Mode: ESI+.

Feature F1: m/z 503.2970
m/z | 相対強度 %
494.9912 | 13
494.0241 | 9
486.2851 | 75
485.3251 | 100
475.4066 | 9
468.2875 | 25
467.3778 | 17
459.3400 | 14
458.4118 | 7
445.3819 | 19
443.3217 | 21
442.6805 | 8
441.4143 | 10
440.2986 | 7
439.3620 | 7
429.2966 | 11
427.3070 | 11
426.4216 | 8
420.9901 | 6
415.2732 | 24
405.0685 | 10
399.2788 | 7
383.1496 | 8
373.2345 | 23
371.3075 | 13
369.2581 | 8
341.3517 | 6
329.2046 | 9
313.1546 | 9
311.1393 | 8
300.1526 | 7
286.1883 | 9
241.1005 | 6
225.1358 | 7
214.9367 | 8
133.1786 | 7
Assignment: Losses from the precursor: C2H2O3 to 429.2966. Eluted at 3.1 min.

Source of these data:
Acquired on: LTQ Velos ETD
Run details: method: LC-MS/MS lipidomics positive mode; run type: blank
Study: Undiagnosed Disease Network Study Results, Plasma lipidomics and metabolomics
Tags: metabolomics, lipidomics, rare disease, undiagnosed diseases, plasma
